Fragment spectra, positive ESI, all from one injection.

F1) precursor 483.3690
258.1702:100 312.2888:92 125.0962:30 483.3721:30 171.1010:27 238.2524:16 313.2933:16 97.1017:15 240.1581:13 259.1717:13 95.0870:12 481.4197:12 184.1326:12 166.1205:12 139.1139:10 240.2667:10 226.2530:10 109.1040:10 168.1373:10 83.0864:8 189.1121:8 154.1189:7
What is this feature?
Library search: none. No confident formula. By mass alone: 125.0962 C8H13O+, 97.1017 C7H13+. Elutes at 553 s.

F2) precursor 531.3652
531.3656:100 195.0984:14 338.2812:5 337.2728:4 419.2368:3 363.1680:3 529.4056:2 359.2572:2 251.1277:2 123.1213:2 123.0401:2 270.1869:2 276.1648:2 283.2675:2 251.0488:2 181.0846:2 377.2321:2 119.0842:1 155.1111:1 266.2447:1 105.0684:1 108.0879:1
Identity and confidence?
Tentative composition C30H52NaO6+. A better scan would help confirm this. Estimated probability 0.74. Elutes at 562 s.
Peak assignments: 531.3656 C30H52NaO6+ (precursor) | 377.2321 C22H33O5+ | 359.2572 C23H35O3+ | 337.2728 C21H37O3+ | 251.1277 C14H19O4+ | 195.0984 C9H16NaO3+ | 181.0846 C10H13O3+

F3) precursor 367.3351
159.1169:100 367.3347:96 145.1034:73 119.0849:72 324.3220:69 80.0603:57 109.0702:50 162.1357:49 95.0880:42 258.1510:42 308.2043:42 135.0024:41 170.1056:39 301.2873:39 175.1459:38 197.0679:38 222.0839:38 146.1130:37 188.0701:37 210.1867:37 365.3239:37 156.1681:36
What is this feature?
Tentative composition C27H43+. Some main peaks are unassigned, so the spectrum may be mixed. Elutes at 565 s.

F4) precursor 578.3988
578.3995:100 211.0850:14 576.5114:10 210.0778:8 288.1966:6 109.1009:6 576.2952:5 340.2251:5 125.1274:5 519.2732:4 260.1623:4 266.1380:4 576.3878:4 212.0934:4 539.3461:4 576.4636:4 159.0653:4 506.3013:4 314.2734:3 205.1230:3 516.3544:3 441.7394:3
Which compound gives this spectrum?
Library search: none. No confident formula. By mass alone: 109.1009 C8H13+. Elutes at 566 s.

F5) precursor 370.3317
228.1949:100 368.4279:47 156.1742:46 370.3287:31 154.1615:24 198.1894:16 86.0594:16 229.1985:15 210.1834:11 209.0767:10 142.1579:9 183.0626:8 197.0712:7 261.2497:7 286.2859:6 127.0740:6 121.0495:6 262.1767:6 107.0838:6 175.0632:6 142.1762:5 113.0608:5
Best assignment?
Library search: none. No confident formula. By mass alone: 156.1742 C10H22N+, 86.0594 C4H8NO+. Elutes at 567 s.

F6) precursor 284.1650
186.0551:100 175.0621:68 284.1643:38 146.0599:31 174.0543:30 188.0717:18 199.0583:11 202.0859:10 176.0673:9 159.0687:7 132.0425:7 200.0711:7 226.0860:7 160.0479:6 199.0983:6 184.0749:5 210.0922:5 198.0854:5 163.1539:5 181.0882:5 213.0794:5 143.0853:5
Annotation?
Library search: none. Tentative formulas, best first: C18H22NO2+ 0.53. If right, neutral C18H21NO2, [M+H]+. If C18H22NO2+: fragments: 226.0860 C14H12NO2+, 202.0859 C12H12NO2+, 200.0711 C12H10NO2+, 186.0551 C11H8NO2+, 184.0749 C12H10NO+, 174.0543 C10H8NO2+, 146.0599 C9H8NO+, 143.0853 C11H11+. Elutes at 568 s.

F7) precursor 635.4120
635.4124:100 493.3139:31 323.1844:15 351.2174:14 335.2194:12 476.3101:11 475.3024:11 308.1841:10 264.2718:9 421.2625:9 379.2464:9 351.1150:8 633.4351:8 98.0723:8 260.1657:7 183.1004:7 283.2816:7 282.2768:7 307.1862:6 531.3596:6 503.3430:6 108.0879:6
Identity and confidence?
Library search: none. No confident formula. Elutes at 573 s.

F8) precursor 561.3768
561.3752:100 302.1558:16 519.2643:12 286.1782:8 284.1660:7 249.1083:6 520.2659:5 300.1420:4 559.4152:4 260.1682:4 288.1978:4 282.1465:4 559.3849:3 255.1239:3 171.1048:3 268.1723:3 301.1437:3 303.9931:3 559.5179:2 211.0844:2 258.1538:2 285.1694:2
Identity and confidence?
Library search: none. No confident formula. Elutes at 576 s.

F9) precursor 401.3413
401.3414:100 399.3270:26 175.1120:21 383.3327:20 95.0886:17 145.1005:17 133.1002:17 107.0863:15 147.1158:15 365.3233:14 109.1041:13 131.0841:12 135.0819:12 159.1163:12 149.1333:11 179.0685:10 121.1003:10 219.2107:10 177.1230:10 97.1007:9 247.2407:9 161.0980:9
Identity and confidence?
Ion formula C27H45O2+; adduct and structure open. Elutes at 578 s.

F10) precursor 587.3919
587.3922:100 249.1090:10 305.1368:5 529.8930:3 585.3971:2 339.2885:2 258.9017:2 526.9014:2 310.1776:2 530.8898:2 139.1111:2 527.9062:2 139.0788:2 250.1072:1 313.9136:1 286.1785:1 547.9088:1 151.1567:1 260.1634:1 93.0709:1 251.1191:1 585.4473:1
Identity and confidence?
Tentative composition C33H56NaO7+. A better scan would help confirm this. Elutes at 580 s.

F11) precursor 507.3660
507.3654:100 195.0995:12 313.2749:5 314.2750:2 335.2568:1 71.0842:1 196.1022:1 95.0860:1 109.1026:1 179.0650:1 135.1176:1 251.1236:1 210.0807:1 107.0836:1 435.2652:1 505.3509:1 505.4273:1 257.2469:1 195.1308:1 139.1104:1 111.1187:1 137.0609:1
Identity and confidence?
Tentative composition C28H52NaO6+. A better scan would help confirm this. Estimated probability 0.76. Elutes at 582 s.
Peak assignments: 507.3654 C28H52NaO6+ (precursor) | 335.2568 C21H35O3+ | 257.2469 C16H33O2+ | 195.0995 C9H16NaO3+ | 95.0860 C7H11+

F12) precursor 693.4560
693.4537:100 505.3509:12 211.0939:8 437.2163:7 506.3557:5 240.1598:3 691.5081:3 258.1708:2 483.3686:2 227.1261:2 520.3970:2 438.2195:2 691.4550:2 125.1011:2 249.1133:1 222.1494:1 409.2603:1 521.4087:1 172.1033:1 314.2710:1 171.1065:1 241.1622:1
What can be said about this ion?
Tentative composition C37H66NaO10+. Elutes at 583 s.
Peak assignments: 693.4537 C37H66NaO10+ (precursor) | 483.3686 C28H51O6+ | 227.1261 C10H20NaO4+ | 211.0939 C9H16NaO4+

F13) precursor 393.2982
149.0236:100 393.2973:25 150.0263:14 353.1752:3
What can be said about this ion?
Likely formula C22H42O4 ([M+Na]+, ion C22H42NaO4+). Elutes at 589 s.

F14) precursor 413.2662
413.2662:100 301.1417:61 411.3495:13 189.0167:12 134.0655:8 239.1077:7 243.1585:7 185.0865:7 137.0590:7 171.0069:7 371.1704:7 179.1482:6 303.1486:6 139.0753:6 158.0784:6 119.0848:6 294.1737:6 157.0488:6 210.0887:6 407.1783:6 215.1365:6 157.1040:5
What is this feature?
Tentatively Diisooctyl phthalate, CC(C)CCCCCOC(=O)c1ccccc1C(=O)OCCCCCC(C)C or a related isomer (C24H38O4, [M+Na]+). Likely class: Benzene and substituted derivatives. Estimated probability 0.56. Elutes at 590 s.
Possible structures for C24H38O4 [M+Na]+ (probability): Dioctyl Phthalate, CCCCCCCCOC(=O)c1ccccc1C(=O)OCCCCCCCC: 0.30 | Diisooctyl phthalate, CC(C)CCCCCOC(=O)c1ccccc1C(=O)OCCCCCC(C)C: 0.08 | not listed: 0.62
Peak assignments: 413.2662 C24H38NaO4+ (precursor) | 301.1417 C16H22NaO4+ | 243.1585 C13H23O4+ | 157.0488 C7H9O4+ | 139.0753 C8H11O2+ | 137.0590 C8H9O2+ | 119.0848 C9H11+

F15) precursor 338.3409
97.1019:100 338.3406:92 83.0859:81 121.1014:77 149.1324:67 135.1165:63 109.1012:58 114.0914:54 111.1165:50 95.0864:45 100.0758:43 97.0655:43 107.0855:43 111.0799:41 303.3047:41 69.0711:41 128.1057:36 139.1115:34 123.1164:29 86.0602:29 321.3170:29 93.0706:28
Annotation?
Likely formula C22H43NO ([M+H]+, ion C22H44NO+). Likely class: Fatty Acyls. Estimated probability 0.96. Elutes at 598 s.
Peak assignments: 338.3406 C22H44NO+ (precursor) | 303.3047 C22H39+ (loss of H2O + NH3) | 149.1324 C11H17+ | 139.1115 C9H15O+ | 135.1165 C10H15+ | 128.1057 C7H14NO+ | 123.1164 C9H15+ | 121.1014 C9H13+ | 114.0914 C6H12NO+ | 111.1165 C8H15+ | 111.0799 C7H11O+ | 109.1012 C8H13+ | 107.0855 C8H11+ | 100.0758 C5H10NO+ | 97.1019 C7H13+ | 97.0655 C6H9O+ | 93.0706 C7H9+ | 86.0602 C4H8NO+ | 83.0859 C6H11+

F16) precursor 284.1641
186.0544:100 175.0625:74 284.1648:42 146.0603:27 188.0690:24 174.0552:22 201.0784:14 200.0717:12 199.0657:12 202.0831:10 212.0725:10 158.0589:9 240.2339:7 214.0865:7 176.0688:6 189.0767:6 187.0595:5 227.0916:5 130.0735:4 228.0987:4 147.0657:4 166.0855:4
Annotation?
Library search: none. Tentative formulas, best first: C18H22NO2+ 0.95. If right, neutral C18H21NO2, [M+H]+. If C18H22NO2+: fragment formulas: 214.0865 C13H12NO2+, 186.0544 C11H8NO2+, 174.0552 C10H8NO2+, 158.0589 C10H8NO+, 146.0603 C9H8NO+. Elutes at 607 s.

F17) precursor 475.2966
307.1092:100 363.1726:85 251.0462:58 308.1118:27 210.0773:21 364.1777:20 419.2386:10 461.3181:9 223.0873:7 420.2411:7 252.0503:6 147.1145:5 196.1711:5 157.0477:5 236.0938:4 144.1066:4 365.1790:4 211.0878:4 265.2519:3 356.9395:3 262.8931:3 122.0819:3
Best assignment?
Tentatively bis(2,4-ditert-butylphenyl) hydrogen phosphate, CC(C)(C)c1ccc(OP(=O)(O)Oc2ccc(C(C)(C)C)cc2C(C)(C)C)c(C(C)(C)C)c1 (C28H43O4P, [M+H]+). Likely class: Organic phosphoric acids and derivatives. Estimated probability 0.68. Elutes at 609 s.
Possible structures for C28H43O4P [M+H]+ (probability): bis(2,4-ditert-butylphenyl) hydrogen phosphate, CC(C)(C)c1ccc(OP(=O)(O)Oc2ccc(C(C)(C)C)cc2C(C)(C)C)c(C(C)(C)C)c1: 0.68 | not listed: 0.32
Peak assignments: 363.1726 C20H28O4P+ | 307.1092 C16H20O4P+ | 251.0462 C12H12O4P+

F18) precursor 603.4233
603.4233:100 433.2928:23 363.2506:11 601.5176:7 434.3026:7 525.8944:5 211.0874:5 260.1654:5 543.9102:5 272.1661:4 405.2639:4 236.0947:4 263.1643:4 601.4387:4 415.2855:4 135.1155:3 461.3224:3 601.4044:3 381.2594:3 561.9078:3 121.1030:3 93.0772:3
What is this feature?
Tentative composition C36H59O7+. Elutes at 612 s.

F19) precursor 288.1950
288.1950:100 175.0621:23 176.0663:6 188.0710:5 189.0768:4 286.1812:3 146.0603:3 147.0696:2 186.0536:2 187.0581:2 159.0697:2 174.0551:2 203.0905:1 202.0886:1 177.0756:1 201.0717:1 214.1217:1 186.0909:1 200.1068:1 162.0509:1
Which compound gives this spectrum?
Ion formula C18H26NO2+; adduct and structure open. A better scan would help confirm this. Estimated probability 0.97. Elutes at 615 s.
Peak assignments: 288.1950 C18H26NO2+ (precursor) | 188.0710 C11H10NO2+ | 175.0621 C10H9NO2+• | 174.0551 C10H8NO2+ | 146.0603 C9H8NO+

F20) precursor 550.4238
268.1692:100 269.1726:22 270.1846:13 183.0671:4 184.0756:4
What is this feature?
Tentative composition C36H56NO3+. Estimated probability 0.69. Elutes at 622 s.
Peak assignments: 270.1846 C18H24NO+ | 268.1692 C18H22NO+

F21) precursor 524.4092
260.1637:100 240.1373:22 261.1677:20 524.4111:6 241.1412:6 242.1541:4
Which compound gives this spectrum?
Tentative composition C34H54NO3+. A better scan would help confirm this. Estimated probability 0.84. Elutes at 625 s.
Peak assignments: 524.4111 C34H54NO3+ (precursor) | 260.1637 C16H22NO2+ | 240.1373 C16H18NO+

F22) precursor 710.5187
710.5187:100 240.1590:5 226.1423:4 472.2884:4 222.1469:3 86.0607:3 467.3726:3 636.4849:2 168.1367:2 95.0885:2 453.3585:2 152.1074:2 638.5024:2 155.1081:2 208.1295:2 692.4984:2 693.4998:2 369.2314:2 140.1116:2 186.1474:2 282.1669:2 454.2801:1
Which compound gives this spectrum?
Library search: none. No confident formula. By mass alone: 152.1074 C9H14NO+, 86.0607 C4H8NO+. Elutes at 638 s.

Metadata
Organism: Pseudomonas aeruginosa
MS platform: impact
Study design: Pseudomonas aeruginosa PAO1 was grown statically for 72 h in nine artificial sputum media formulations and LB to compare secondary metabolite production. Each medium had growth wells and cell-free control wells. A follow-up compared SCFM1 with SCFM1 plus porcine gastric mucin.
This injection: time: 72 h; medium: Romling artificial sputum medium; strain: PAO1; setting: static 24-well plate, 37 C; porcine gastric mucin % w/v: 0.5
Title: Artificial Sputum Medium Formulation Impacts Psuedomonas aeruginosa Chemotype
